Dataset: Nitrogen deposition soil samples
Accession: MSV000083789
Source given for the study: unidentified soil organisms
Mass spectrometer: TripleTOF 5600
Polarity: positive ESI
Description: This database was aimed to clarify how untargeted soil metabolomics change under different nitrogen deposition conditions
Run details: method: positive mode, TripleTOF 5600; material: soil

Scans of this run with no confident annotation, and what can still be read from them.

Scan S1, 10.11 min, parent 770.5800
intense, 30-100% at m/z 280.264 [C18H34NO+], 572.507 [C37H66NO3+ (loss of C6H14O7)], 590.507 [C41H66O2+•].
moderate, 10-30% at m/z 411.368, 554.486, 717.586, 735.596, 735.622.
faint, 0-10% at m/z 81.069, 95.091, 245.223, 263.237 [C18H31O+], 275.237 [C19H31O+], 292.270, 293.254, 305.216, 364.361, 381.330, 381.370, 381.388, 390.341, 395.366 [C29H47+], 423.345 [C26H47O4+], 542.499, 554.512 [C34H68NO4+], 573.504, 590.544, 608.526 [C37H70NO5+ (loss of C6H10O5)], 645.610, 717.534 [C43H73O8+ (loss of 2 H2O + NH3)], 735.543 [C43H75O9+ (loss of H2O + NH3)], 735.674, 752.574, 752.607, 753.574, 753.663.
Tentatively the lipid HexCer 37:3;O4 (C43H79NO10, [M+H]+).

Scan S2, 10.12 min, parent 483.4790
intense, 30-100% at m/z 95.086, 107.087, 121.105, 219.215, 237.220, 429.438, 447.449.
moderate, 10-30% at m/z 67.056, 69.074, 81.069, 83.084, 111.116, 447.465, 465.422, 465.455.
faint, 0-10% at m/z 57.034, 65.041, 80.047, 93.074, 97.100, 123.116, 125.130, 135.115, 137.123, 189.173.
Small ions: 111.116 C8H15+, 97.100 C7H13+, 95.086 C7H11+.

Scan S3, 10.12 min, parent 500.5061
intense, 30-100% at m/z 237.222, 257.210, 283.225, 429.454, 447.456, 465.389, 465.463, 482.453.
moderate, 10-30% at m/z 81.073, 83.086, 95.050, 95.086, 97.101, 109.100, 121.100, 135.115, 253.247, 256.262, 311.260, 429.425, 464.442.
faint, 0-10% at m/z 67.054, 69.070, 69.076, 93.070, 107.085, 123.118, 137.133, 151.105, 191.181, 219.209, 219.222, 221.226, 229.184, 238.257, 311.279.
Small ions: 137.133 C10H17+, 97.101 C7H13+, 95.086 C7H11+, 95.050 C6H7O+, 93.070 C7H9+, 83.086 C6H11+, 67.054 C5H7+.

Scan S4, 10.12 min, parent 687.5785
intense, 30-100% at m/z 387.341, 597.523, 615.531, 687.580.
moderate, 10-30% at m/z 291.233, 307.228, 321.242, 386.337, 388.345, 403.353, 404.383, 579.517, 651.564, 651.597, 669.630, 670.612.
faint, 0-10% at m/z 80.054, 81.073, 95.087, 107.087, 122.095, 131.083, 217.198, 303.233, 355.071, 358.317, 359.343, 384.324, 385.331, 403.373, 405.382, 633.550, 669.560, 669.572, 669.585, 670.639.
Ranked ion formulas (unconfirmed): C39H80N2O5P+ 0.16.

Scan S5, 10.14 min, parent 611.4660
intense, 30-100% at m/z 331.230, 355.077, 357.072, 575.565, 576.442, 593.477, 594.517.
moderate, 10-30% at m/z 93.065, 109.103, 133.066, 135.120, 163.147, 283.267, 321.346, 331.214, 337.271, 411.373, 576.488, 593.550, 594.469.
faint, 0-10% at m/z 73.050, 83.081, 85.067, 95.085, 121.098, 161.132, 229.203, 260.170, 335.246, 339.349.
Composition C39H63O5+; not identified further. Another ion of the same compound would help confirm this.

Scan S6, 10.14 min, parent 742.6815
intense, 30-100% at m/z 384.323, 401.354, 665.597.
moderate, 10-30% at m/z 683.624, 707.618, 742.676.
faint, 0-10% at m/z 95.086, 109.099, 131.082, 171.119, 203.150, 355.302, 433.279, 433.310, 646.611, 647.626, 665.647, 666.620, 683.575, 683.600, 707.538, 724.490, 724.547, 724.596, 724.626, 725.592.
Ranked ion formulas (unconfirmed): C47H88N3O3+ 0.43.

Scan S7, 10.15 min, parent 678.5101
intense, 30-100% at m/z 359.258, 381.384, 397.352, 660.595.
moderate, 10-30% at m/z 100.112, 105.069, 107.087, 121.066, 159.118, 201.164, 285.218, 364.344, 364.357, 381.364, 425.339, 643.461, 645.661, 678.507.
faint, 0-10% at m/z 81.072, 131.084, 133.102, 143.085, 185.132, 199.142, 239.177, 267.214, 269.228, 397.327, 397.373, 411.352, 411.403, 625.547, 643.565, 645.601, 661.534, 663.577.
Small ions: 143.085 C11H11+, 133.102 C10H13+, 121.066 C8H9O+, 100.112 C6H14N+.

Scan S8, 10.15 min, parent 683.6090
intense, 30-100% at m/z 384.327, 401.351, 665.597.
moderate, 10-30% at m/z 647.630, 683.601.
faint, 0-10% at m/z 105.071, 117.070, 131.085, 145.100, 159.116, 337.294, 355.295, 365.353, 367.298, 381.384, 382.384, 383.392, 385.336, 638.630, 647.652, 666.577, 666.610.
Ranked ion formulas (unconfirmed): C44H79N2O3+ 0.53. Top candidate: [M+H]+ of C44H78N2O3. If C44H79N2O3+: peaks explained: 665.597 C44H77N2O2+, 401.351 C26H45N2O+, 384.327 C26H42NO+, 355.295 C20H39N2O3+, 131.085 C10H11+. Mass differences fit H2O to 665.597.

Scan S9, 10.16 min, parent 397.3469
intense, 30-100% at m/z 121.065 [C8H9O+].
moderate, 10-30% at m/z 147.081 [C10H11O+], 397.346 [precursor].
faint, 0-10% at m/z 57.071, 67.056, 69.071, 71.086, 77.040, 81.071 [C6H9+], 83.086, 85.101, 91.055, 93.071, 95.086 [C7H11+], 97.065 [C6H9O+], 97.102, 107.086, 109.065 [C7H9O+], 109.101 [C8H13+], 111.116, 123.117 [C9H15+], 133.066, 135.080 [C9H11O+], 135.118, 137.132, 149.132, 159.082, 161.097 [C11H13O+], 165.163, 173.096, 175.112, 179.179, 229.159, 257.190, 275.272, 313.254.
Likely formula C28H44O ([M+H]+, ion C28H45O+).
Possible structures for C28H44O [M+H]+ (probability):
  CC(C)C(C)CCC(C)C1CCC2C3CCC4=CC(=O)C=CC4(C)C3CCC12C (in silico) (0.10)
  CCC(CCC(C)C1CCC2C1CCC1C2CCC2=CC(=O)C=CC21C)C(C)C (0.06)
  something else (0.84)

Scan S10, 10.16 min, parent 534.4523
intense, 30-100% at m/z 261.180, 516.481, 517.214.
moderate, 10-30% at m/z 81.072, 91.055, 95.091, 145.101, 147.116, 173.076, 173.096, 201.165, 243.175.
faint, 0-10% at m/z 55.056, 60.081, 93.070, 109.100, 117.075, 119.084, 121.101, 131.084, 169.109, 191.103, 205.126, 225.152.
Best ion formula, uncertain: C33H60NO4+. Much of the strong signal is not assigned to this ion.

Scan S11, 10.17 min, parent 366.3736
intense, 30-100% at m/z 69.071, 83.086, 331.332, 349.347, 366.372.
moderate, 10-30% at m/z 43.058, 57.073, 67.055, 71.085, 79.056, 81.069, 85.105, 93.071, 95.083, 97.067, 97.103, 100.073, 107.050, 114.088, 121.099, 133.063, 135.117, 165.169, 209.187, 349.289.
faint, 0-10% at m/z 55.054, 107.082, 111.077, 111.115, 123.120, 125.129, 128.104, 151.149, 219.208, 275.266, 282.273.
Composition C24H48NO+; not identified further.

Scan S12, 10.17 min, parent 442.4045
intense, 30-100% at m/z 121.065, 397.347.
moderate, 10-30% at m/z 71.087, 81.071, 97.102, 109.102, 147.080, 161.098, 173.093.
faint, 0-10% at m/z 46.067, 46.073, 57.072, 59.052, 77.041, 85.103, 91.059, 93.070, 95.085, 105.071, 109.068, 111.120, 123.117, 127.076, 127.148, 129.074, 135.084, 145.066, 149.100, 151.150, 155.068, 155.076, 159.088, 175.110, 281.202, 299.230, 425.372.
Ranked ion formulas (unconfirmed): C30H52NO+ 0.75. Top candidate: [M+H]+ of C30H51NO. If C30H52NO+: main product ions: 397.347 C28H45O+, 147.080 C10H11O+, 145.066 C10H9O+, 123.117 C9H15+, 121.065 C8H9O+, 109.102 C8H13+, 97.102 C7H13+, 95.085 C7H11+. Mass differences fit C2H7N to 397.347.

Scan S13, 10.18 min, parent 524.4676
intense, 30-100% at m/z 250.253 [C17H32N+], 506.459 [C32H60NO3+ (loss of H2O)].
moderate, 10-30% at m/z 238.253 [C16H32N+], 268.266, 403.378 [C24H51O4+ (loss of C8H11N)], 445.422, 488.460.
faint, 0-10% at m/z 67.055, 69.071, 80.049, 81.068, 83.088, 100.113 [C6H14N+], 119.084, 123.113, 147.117 [C11H15+], 149.130, 471.463, 489.409, 489.426.
Tentatively the lipid Cer 32:2;O3 (C32H61NO4, [M+H]+).

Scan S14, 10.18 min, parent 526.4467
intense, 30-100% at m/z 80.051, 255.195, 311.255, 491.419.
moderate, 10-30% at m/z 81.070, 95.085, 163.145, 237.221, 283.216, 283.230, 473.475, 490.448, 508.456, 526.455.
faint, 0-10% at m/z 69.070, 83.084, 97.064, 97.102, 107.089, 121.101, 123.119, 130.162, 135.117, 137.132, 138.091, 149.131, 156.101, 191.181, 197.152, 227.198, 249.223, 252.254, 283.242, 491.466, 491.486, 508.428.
Composition C31H60NO5+; not identified further.

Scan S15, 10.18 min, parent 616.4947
intense, 30-100% at m/z 411.363 [C29H47O+].
faint, 0-10% at m/z 81.070, 85.096, 89.060, 109.101, 281.230, 313.272, 321.247, 327.285, 391.346, 393.350, 412.358, 537.441, 563.483, 563.508, 581.443, 581.486, 599.448, 599.471.
Best ion formula, uncertain: C38H66NO5+. Another ion of the same compound would help confirm this.

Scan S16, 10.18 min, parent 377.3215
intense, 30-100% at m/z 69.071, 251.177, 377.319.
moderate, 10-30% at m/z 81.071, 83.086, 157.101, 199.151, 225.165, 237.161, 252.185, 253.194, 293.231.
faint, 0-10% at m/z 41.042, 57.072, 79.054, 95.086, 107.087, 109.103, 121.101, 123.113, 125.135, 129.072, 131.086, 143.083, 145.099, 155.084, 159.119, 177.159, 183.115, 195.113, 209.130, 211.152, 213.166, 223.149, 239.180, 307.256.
Composition C28H41+; not identified further. This scan alone may not settle the call.
